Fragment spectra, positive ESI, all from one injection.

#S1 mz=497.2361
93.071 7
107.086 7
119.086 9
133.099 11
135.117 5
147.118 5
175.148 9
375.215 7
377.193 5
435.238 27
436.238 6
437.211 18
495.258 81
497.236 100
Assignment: Best ion formula, uncertain: C23H38NaO10+. A better scan would help confirm this. RT = 255 s

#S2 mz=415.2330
95.085 4 C7H11+
105.069 10
109.101 10 C8H13+
119.086 27 C9H11+
131.090 4
133.102 20 C10H13+
175.148 100 C13H19+
176.151 16
293.210 5 C18H29O3+
337.245 4
355.261 7
373.275 8
413.268 21
413.301 8
Assignment: C21H35O8+; most likely C21H34O8 as [M+H]+. No structure assigned. A better scan would help confirm this. Confidence 0.72. RT = 261 s

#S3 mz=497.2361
91.054 2 C7H7+
105.070 2 C8H9+
119.085 7 C9H11+
133.102 5
147.117 2 C11H15+
175.149 14
176.152 2
317.174 2
377.196 4 C21H29O6+
435.233 2
437.214 21 C21H34NaO8+
438.220 3
495.256 8
497.235 100 C23H38NaO10+ (precursor)
Assignment: Best ion formula, uncertain: C23H38NaO10+. Confidence 0.68. RT = 260 s

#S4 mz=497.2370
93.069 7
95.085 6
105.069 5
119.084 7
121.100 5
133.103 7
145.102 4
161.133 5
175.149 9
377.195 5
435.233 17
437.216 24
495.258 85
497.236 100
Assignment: Best ion formula, uncertain: C23H38NaO10+. A better scan would help confirm this. RT = 254 s

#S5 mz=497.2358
91.053 2 C7H7+
95.084 2
105.069 5 C8H9+
119.085 7 C9H11+
133.101 6 C10H13+
147.116 2 C11H15+
175.148 19 C13H19+
176.152 2
317.174 2
377.195 3 C21H29O6+
437.215 21 C21H34NaO8+
438.219 3
495.254 5
497.236 100 C23H38NaO10+ (precursor)
Assignment: Best ion formula, uncertain: C23H38NaO10+. Confidence 0.68. RT = 260 s

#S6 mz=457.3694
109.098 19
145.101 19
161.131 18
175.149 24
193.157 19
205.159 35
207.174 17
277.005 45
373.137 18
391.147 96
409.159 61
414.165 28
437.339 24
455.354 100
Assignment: Best ion formula, uncertain: C30H49O3+. A better scan would help confirm this. Some main peaks are unassigned, so the spectrum may be mixed. RT = 255 s

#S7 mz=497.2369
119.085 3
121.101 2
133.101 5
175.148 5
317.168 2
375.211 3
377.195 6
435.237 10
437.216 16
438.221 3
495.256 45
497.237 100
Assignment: Best ion formula, uncertain: C23H38NaO10+. RT = 253 s

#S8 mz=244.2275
81.069 4 C6H9+
87.044 3 C4H7O2+
88.071 3
99.116 3 C7H15+
123.115 12
184.206 21 C12H26N+
202.217 75 C12H28NO+
203.227 6
226.216 16 C14H28NO+
227.197 4
244.229 100 C14H30NO2+ (precursor)
Assignment: C14H30NO2+; most likely C14H29NO2 as [M+H]+. No structure assigned. A better scan would help confirm this. Confidence 0.76. RT = 254 s.
Possible structures for C14H29NO2 [M+H]+ (probability): 0.19 N-lauroylethanolamine, CCCCCCCCCCCC(=O)NCCO; 0.81 something else

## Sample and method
Organism: Homo sapiens
MS platform: maXis
Run details: material: feces (swab extract); extract: 90% ethanol
Study: AMG 500 09202016
